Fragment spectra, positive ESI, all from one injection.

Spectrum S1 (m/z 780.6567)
(81.0706,24) C6H9+
(83.0862,60) C6H11+
(85.1018,15) C6H13+
(87.0447,13) C4H7O2+
(89.0603,100)
(95.0861,27) C7H11+
(97.1017,77) C7H13+
(109.1016,19) C8H13+
(111.1173,46) C8H15+
(117.0914,12) C6H13O2+
(123.1171,11) C9H15+
(125.1328,17) C9H17+
(129.0913,6) C7H13O2+
(131.1069,27) C7H15O2+
(137.1327,6) C10H17+
(139.1483,5) C10H19+
(147.1017,8) C7H15O3+
(151.1484,4)
(175.1329,4) C9H19O3+
(309.3151,7) C21H41O+
(339.3260,21) C22H43O2+
(397.3679,15) C25H49O3+
Annotation: Tentative composition C43H90NO10+. Retention 717 s.

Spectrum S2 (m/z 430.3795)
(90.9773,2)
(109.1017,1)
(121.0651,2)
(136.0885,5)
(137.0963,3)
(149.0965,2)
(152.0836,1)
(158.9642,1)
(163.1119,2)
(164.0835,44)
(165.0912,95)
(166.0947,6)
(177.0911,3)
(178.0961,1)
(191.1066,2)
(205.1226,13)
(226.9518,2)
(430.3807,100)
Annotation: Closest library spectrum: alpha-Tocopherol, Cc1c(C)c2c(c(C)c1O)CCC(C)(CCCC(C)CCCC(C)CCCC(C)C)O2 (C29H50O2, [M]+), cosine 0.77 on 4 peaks; too weak to name it. No confident formula. Retention 718 s.

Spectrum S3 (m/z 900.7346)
(83.0862,8) C6H11+
(85.1018,35) C6H13+
(87.0447,9) C4H7O2+
(87.0811,3)
(89.0603,100)
(91.0760,2)
(97.1017,12) C7H13+
(99.1173,5) C7H15+
(111.1172,7) C8H15+
(113.1329,3)
(117.0914,12) C6H13O2+
(125.1328,3)
(131.1069,19) C7H15O2+
(133.0861,3)
(175.1330,5) C9H19O3+
(177.1123,11)
(225.2581,2)
(235.1539,2)
(285.2789,5) C18H37O2+
(313.3101,22) C20H41O2+
(343.3209,4) C21H43O3+
(357.3366,3)
Annotation: Ion C48H102NO13+, likely [M+NH4]+ of C48H98O13; structure open. Likely class: Organooxygen compounds. Retention 717 s.

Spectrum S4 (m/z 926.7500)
(81.0706,33) C6H9+
(83.0862,74) C6H11+
(85.1019,18) C6H13+
(87.0447,12) C4H7O2+
(87.0811,5) C5H11O+
(89.0603,100)
(95.0861,36) C7H11+
(97.1018,96) C7H13+
(109.1017,24) C8H13+
(111.1173,56) C8H15+
(117.0914,18) C6H13O2+
(123.1172,12) C9H15+
(125.1328,20) C9H17+
(129.0914,4) C7H13O2+
(131.1069,26) C7H15O2+
(133.0862,9)
(137.1327,6) C10H17+
(139.1483,5) C10H19+
(175.1330,7) C9H19O3+
(177.1123,20)
(235.1544,5) C11H23O5+
(339.3260,30) C22H43O2+
Annotation: Tentative composition C50H104NO13+. Retention 725 s.

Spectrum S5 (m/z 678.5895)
(81.0706,56) C6H9+
(83.0862,78) C6H11+
(85.1018,18) C6H13+
(87.0811,21) C5H11O+
(95.0861,66) C7H11+
(97.1017,100) C7H13+
(101.0602,5) C5H9O2+
(103.0758,33) C5H11O2+
(109.1016,49) C8H13+
(111.1172,57) C8H15+
(117.0913,18) C6H13O2+
(123.1171,30) C9H15+
(125.1328,22) C9H17+
(137.1326,17) C10H17+
(139.1484,6) C10H19+
(151.1483,8) C11H19+
(165.1640,6) C12H21+
(175.1330,8) C9H19O3+
(291.3048,8) C21H39+
(309.3152,14) C21H41O+
(353.3414,26) C23H45O2+
(411.3833,14)
Annotation: Tentative composition C38H80NO8+. This ion alone may not settle the call. Retention 713 s.

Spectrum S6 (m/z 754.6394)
(83.0862,9) C6H11+
(85.1018,100) C6H13+
(89.0603,14)
(97.1017,13) C7H13+
(99.0810,2)
(99.1174,12) C7H15+
(101.0966,7) C6H13O+
(111.1173,8) C8H15+
(113.1329,9) C8H17+
(115.0757,3)
(117.0914,42) C6H13O2+
(125.1328,5) C9H17+
(127.1484,7) C9H19+
(131.1068,3)
(141.1640,6) C10H21+
(155.1795,4)
(175.1331,8) C9H19O3+
(197.2266,12) C14H29+
(233.1748,3)
(255.2684,26) C17H35O+
(313.3102,33) C20H41O2+
(371.3523,5) C23H47O3+
Annotation: Ion C41H88NO10+, likely [M+NH4]+ of C41H84O10; structure open. Retention 726 s.
Candidates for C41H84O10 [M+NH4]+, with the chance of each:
CCCCCCCCCCCCCCOCC(C)OCC(C)OCC(C)OCC(C)OCC(C)OCC(C)OCC(C)OCC(C)OCC(C)O (in silico) 0.20
something else 0.80

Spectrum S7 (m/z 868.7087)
(81.0706,32) C6H9+
(83.0862,73) C6H11+
(85.1018,18) C6H13+
(87.0447,12) C4H7O2+
(87.0810,4) C5H11O+
(89.0603,100)
(95.0861,34) C7H11+
(97.1018,95) C7H13+
(109.1017,25) C8H13+
(111.1173,54) C8H15+
(117.0915,18) C6H13O2+
(123.1172,14) C9H15+
(125.1328,21) C9H17+
(129.0913,4)
(131.1069,27) C7H15O2+
(133.0861,11)
(137.1327,7) C10H17+
(139.1482,5) C10H19+
(175.1331,8) C9H19O3+
(177.1124,22)
(235.1539,5) C11H23O5+
(339.3260,34) C22H43O2+
Annotation: Tentative composition C47H98NO12+. Retention 710 s.

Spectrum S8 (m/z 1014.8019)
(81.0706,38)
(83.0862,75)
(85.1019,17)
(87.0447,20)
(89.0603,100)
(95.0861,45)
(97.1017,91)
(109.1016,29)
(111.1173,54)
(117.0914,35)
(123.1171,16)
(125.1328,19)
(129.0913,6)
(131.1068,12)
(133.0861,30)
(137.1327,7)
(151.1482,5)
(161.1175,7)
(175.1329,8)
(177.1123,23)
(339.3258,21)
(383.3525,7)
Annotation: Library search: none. No confident formula. Fragments with one fitting formula: 161.1175 C8H17O3+, 151.1482 C11H19+, 137.1327 C10H17+, 133.0861 C6H13O3+, 131.1068 C7H15O2+, 129.0913 C7H13O2+, 125.1328 C9H17+, 123.1171 C9H15+, 117.0914 C6H13O2+, 111.1173 C8H15+, 109.1016 C8H13+, 97.1017 C7H13+, 95.0861 C7H11+, 89.0603 C4H9O2+, 87.0447 C4H7O2+, 85.1019 C6H13+, 83.0862 C6H11+, 81.0706 C6H9+. Commonly read as 133.0861 (polyethylene glycol unit), 89.0603 (polyethylene glycol unit), though other structures fit. Retention 713 s.

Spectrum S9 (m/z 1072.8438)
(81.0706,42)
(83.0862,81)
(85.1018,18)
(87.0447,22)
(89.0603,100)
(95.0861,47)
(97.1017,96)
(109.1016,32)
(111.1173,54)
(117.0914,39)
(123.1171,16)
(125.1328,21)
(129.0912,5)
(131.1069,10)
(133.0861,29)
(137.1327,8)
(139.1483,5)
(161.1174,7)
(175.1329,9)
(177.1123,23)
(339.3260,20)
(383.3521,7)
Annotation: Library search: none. No confident formula. Fragments with one fitting formula: 139.1483 C10H19+, 137.1327 C10H17+, 133.0861 C6H13O3+, 131.1069 C7H15O2+, 125.1328 C9H17+, 123.1171 C9H15+, 117.0914 C6H13O2+, 111.1173 C8H15+, 109.1016 C8H13+, 97.1017 C7H13+, 95.0861 C7H11+, 89.0603 C4H9O2+, 87.0447 C4H7O2+, 85.1018 C6H13+, 83.0862 C6H11+, 81.0706 C6H9+. Commonly read as 133.0861 (polyethylene glycol unit), 89.0603 (polyethylene glycol unit), though other structures fit. Retention 726 s.

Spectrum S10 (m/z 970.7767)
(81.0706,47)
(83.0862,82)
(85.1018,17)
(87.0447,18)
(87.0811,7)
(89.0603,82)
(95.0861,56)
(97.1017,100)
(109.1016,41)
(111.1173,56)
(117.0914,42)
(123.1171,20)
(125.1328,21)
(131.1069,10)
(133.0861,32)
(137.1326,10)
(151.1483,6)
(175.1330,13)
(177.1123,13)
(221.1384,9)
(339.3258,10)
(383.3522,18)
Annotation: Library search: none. No confident formula. Fragments with one fitting formula: 151.1483 C11H19+, 137.1326 C10H17+, 133.0861 C6H13O3+, 131.1069 C7H15O2+, 125.1328 C9H17+, 123.1171 C9H15+, 117.0914 C6H13O2+, 111.1173 C8H15+, 109.1016 C8H13+, 97.1017 C7H13+, 95.0861 C7H11+, 89.0603 C4H9O2+, 87.0811 C5H11O+, 87.0447 C4H7O2+, 85.1018 C6H13+, 83.0862 C6H11+, 81.0706 C6H9+. Commonly read as 133.0861 (polyethylene glycol unit), 89.0603 (polyethylene glycol unit), though other structures fit. Retention 715 s.

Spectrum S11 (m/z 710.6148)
(81.0705,4) C6H9+
(83.0862,40) C6H11+
(85.1019,100) C6H13+
(87.0811,52) C5H11O+
(89.0603,7)
(97.1018,61) C7H13+
(99.1174,15) C7H15+
(103.0759,70) C5H11O2+
(111.1173,36) C8H15+
(113.1329,8) C8H17+
(117.0914,23) C6H13O2+
(125.1327,15) C9H17+
(127.1484,6) C9H19+
(139.1483,5) C10H19+
(141.1639,5) C10H21+
(145.1226,4) C8H17O2+
(155.1797,4) C11H23+
(175.1331,10) C9H19O3+
(225.2579,6) C16H33+
(269.2841,14) C18H37O+
(327.3259,85) C21H43O2+
(385.3677,36) C24H49O3+
Annotation: Tentative composition C39H84NO9+. Retention 727 s.

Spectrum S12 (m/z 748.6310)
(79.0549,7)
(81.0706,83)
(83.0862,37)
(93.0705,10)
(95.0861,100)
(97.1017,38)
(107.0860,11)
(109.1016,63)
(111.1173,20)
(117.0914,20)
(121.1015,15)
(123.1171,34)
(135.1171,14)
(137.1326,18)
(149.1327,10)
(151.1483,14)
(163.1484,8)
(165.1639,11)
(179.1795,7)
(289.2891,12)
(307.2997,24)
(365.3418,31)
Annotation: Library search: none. Ranked ion formulas (unconfirmed): C42H86NO9+ 0.64. If C42H86NO9+: main product ions: 365.3418 C24H45O2+, 307.2997 C21H39O+, 289.2891 C21H37+, 179.1795 C13H23+, 165.1639 C12H21+, 163.1484 C12H19+, 151.1483 C11H19+, 149.1327 C11H17+, 137.1326 C10H17+, 135.1171 C10H15+, 123.1171 C9H15+, 121.1015 C9H13+, 117.0914 C6H13O2+, 111.1173 C8H15+, 109.1016 C8H13+, 107.0860 C8H11+, 97.1017 C7H13+, 95.0861 C7H11+, 93.0705 C7H9+, 83.0862 C6H11+, 81.0706 C6H9+, 79.0549 C6H7+. Retention 719 s.

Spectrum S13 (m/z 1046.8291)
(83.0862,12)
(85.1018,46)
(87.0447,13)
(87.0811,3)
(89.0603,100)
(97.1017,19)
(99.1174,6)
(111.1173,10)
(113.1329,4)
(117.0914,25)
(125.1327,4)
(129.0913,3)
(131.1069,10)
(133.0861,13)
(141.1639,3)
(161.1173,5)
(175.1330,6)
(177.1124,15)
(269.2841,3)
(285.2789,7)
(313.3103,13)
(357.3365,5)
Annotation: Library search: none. No confident formula. Fragments with one fitting formula: 133.0861 C6H13O3+, 131.1069 C7H15O2+, 117.0914 C6H13O2+, 111.1173 C8H15+, 99.1174 C7H15+, 97.1017 C7H13+, 89.0603 C4H9O2+, 87.0447 C4H7O2+, 85.1018 C6H13+, 83.0862 C6H11+. Commonly read as 89.0603 (polyethylene glycol unit), though other structures fit. Retention 725 s.

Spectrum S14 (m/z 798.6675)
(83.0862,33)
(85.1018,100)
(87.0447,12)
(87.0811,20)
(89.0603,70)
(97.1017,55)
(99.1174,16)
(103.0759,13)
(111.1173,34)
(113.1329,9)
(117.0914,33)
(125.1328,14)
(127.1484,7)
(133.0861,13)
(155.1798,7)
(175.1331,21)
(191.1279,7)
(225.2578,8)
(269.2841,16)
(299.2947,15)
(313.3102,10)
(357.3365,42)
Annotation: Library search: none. No confident formula. Fragments with one fitting formula: 155.1798 C11H23+, 133.0861 C6H13O3+, 127.1484 C9H19+, 125.1328 C9H17+, 117.0914 C6H13O2+, 113.1329 C8H17+, 111.1173 C8H15+, 103.0759 C5H11O2+, 99.1174 C7H15+, 97.1017 C7H13+, 89.0603 C4H9O2+, 87.0811 C5H11O+, 87.0447 C4H7O2+, 85.1018 C6H13+, 83.0862 C6H11+. Commonly read as 89.0603 (polyethylene glycol unit), though other structures fit. Retention 712 s.

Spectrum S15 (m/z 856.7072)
(83.0862,38) C6H11+
(85.1019,100) C6H13+
(87.0447,15) C4H7O2+
(87.0811,11) C5H11O+
(89.0603,76)
(97.1018,59) C7H13+
(99.1174,14) C7H15+
(111.1173,37) C8H15+
(113.1329,7) C8H17+
(117.0914,34) C6H13O2+
(125.1328,15) C9H17+
(127.1484,6) C9H19+
(133.0862,15)
(135.1018,6) C6H15O3+
(141.1639,6) C10H21+
(175.1331,21) C9H19O3+
(191.1279,9) C9H19O4+
(225.2578,10) C16H33+
(269.2841,20) C18H37O+
(313.3102,12) C20H41O2+
(357.3366,42) C22H45O3+
(415.3786,6) C25H51O4+
Annotation: Tentative composition C46H98NO12+. Retention 722 s.

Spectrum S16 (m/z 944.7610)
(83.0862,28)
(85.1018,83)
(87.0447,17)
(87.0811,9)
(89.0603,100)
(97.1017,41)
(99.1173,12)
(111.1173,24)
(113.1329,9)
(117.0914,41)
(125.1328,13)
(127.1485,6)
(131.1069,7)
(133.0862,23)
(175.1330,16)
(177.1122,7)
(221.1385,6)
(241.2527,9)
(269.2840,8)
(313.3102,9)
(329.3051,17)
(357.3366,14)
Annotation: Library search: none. No confident formula. Fragments with one fitting formula: 133.0862 C6H13O3+, 131.1069 C7H15O2+, 127.1485 C9H19+, 125.1328 C9H17+, 117.0914 C6H13O2+, 113.1329 C8H17+, 111.1173 C8H15+, 99.1173 C7H15+, 97.1017 C7H13+, 89.0603 C4H9O2+, 87.0811 C5H11O+, 87.0447 C4H7O2+, 85.1018 C6H13+, 83.0862 C6H11+. Commonly read as 133.0862 (polyethylene glycol unit), 89.0603 (polyethylene glycol unit), though other structures fit. Retention 712 s.

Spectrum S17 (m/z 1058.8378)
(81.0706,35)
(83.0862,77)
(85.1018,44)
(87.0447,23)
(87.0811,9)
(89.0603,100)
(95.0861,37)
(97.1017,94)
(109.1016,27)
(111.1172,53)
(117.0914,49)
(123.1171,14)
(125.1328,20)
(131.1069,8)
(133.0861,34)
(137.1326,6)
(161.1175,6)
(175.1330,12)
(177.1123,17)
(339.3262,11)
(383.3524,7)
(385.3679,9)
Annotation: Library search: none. No confident formula. Fragments with one fitting formula: 161.1175 C8H17O3+, 137.1326 C10H17+, 133.0861 C6H13O3+, 131.1069 C7H15O2+, 125.1328 C9H17+, 123.1171 C9H15+, 117.0914 C6H13O2+, 111.1172 C8H15+, 109.1016 C8H13+, 97.1017 C7H13+, 95.0861 C7H11+, 89.0603 C4H9O2+, 87.0811 C5H11O+, 87.0447 C4H7O2+, 85.1018 C6H13+, 83.0862 C6H11+, 81.0706 C6H9+. Commonly read as 133.0861 (polyethylene glycol unit), 89.0603 (polyethylene glycol unit), though other structures fit. Retention 709 s.

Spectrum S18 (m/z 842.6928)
(83.0862,7) C6H11+
(85.1019,33) C6H13+
(87.0447,8) C4H7O2+
(87.0811,3)
(89.0603,100)
(97.1017,12) C7H13+
(99.1174,5) C7H15+
(111.1173,7) C8H15+
(113.1329,3)
(117.0914,9) C6H13O2+
(125.1328,2)
(129.0912,2)
(131.1069,19) C7H15O2+
(133.0861,3)
(175.1332,4)
(177.1124,8)
(225.2578,2)
(235.1541,2)
(285.2790,9) C18H37O2+
(313.3102,16) C20H41O2+
(343.3209,7) C21H43O3+
(357.3367,2)
Annotation: Tentative composition C45H96NO12+. Retention 708 s.

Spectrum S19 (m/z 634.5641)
(81.0706,20) C6H9+
(83.0862,73) C6H11+
(85.1018,19) C6H13+
(89.0603,5)
(95.0861,24) C7H11+
(97.1017,100) C7H13+
(101.0966,3)
(109.1016,18) C8H13+
(111.1173,61) C8H15+
(117.0914,30) C6H13O2+
(123.1171,11) C9H15+
(125.1328,24) C9H17+
(137.1326,6) C10H17+
(139.1483,6) C10H19+
(151.1482,4)
(165.1640,3)
(175.1330,6) C9H19O3+
(193.1953,2)
(233.1747,2)
(291.3047,5) C21H39+
(309.3152,10) C21H41O+
(367.3573,11)
Annotation: Tentative composition C36H76NO7+. Retention 722 s.
Candidates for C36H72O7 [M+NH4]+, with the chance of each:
CCCCCCCCC=CCCCCCCCCOCC(C)OCC(C)OCC(C)OCC(C)OCC(C)OCC(C)O (in silico) 0.15
something else 0.85

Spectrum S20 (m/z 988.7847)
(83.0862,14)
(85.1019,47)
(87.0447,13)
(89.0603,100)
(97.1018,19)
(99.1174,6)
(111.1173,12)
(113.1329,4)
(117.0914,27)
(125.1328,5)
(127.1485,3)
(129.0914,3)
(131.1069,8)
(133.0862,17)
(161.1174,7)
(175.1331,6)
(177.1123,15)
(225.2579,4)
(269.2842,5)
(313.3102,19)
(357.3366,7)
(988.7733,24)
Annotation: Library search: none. No confident formula. Fragments with one fitting formula: 133.0862 C6H13O3+, 131.1069 C7H15O2+, 117.0914 C6H13O2+, 111.1173 C8H15+, 99.1174 C7H15+, 97.1018 C7H13+, 89.0603 C4H9O2+, 87.0447 C4H7O2+, 85.1019 C6H13+, 83.0862 C6H11+. Commonly read as 133.0862 (polyethylene glycol unit), 89.0603 (polyethylene glycol unit), though other structures fit. Retention 714 s.

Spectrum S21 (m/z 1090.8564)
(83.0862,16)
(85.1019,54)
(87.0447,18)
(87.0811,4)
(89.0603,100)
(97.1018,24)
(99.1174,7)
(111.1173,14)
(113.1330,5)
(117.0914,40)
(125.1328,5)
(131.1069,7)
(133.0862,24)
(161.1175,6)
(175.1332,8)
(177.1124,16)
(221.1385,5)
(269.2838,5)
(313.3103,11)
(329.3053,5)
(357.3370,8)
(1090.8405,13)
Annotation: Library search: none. No confident formula. Fragments with one fitting formula: 161.1175 C8H17O3+, 133.0862 C6H13O3+, 131.1069 C7H15O2+, 125.1328 C9H17+, 117.0914 C6H13O2+, 111.1173 C8H15+, 99.1174 C7H15+, 97.1018 C7H13+, 89.0603 C4H9O2+, 87.0447 C4H7O2+, 85.1019 C6H13+, 83.0862 C6H11+. Commonly read as 133.0862 (polyethylene glycol unit), 89.0603 (polyethylene glycol unit), though other structures fit. Retention 720 s.

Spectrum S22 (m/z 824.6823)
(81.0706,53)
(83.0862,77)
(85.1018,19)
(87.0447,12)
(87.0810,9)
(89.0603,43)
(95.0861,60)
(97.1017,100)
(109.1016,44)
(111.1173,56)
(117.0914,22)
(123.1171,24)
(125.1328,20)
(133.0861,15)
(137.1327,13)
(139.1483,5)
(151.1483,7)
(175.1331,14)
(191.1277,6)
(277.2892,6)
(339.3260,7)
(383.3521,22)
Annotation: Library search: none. No confident formula. Fragments with one fitting formula: 151.1483 C11H19+, 137.1327 C10H17+, 133.0861 C6H13O3+, 125.1328 C9H17+, 123.1171 C9H15+, 117.0914 C6H13O2+, 111.1173 C8H15+, 109.1016 C8H13+, 97.1017 C7H13+, 95.0861 C7H11+, 89.0603 C4H9O2+, 87.0810 C5H11O+, 87.0447 C4H7O2+, 85.1018 C6H13+, 83.0862 C6H11+, 81.0706 C6H9+. Commonly read as 133.0861 (polyethylene glycol unit), 89.0603 (polyethylene glycol unit), though other structures fit. Retention 714 s.

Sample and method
Sample origin: Mus musculus
Acquired on: Q Exactive
Preparation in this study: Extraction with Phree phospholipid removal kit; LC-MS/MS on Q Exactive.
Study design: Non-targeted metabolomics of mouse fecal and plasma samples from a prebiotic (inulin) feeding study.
Treatment: inulin prebiotic
Extract: Phree phospholipid removal kit
Material: feces
Dataset: Plasma and Fecal Samples
Accession: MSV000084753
